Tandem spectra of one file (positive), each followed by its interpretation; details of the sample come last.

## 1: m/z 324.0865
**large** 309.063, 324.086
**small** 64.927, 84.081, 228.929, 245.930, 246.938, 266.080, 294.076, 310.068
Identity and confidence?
No confident formula. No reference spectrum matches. Retention time: 114 s.

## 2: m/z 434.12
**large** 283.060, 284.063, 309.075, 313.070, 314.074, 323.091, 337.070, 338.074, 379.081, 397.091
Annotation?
No confident formula. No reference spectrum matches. Retention time: 115 s.

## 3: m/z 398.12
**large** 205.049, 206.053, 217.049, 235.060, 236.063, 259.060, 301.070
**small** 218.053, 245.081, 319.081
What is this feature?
Reads as metal adduct ion. Confidence 0.60. Retention time: 117 s.

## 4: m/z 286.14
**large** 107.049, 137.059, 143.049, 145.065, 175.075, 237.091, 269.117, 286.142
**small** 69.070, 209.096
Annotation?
By mass alone: 107.049 C7H7O+, 69.070 C5H9+. No confident formula. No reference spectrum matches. Retention time: 119 s.

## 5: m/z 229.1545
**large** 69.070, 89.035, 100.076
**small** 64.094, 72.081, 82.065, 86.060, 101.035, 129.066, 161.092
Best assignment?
By mass alone: 161.092 C6H13N2O3+, 129.066 C5H9N2O2+, 101.035 C3H5N2O2+, 100.076 C5H10NO+, 86.060 C4H8NO+, 72.081 C4H10N+, 69.070 C5H9+. No confident formula. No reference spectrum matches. Retention time: 121 s.

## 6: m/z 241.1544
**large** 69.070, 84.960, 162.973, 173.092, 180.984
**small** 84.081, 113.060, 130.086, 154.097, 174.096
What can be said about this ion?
By mass alone: 173.092 C7H13N2O3+, 113.060 C6H9O2+, 69.070 C5H9+. No confident formula. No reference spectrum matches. Retention time: 123 s.

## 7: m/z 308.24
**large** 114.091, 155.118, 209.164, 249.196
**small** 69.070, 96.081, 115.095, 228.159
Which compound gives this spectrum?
By mass alone: 96.081 C6H10N+. No confident formula. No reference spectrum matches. Retention time: 123 s.

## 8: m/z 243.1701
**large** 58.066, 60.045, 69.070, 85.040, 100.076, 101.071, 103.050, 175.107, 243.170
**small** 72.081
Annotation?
By mass alone: 103.050 C3H7N2O2+, 101.071 C4H9N2O+, 100.076 C5H10NO+, 85.040 C3H5N2O+, 72.081 C4H10N+, 69.070 C5H9+, 60.045 C2H6NO+, 58.066 C3H8N+. No confident formula. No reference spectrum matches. Retention time: 125 s.

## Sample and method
Source: Euphorbiaceae
Instrument: Q-Exactive Plus
Preparation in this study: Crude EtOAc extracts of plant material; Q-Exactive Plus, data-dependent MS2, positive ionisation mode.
Material: plant crude extract
Extract: ethyl acetate
Setting: New Caledonia
Method: Q-Exactive Plus, ddMS2, positive mode
Dataset: New Caledonian Euphorbiaceae part1
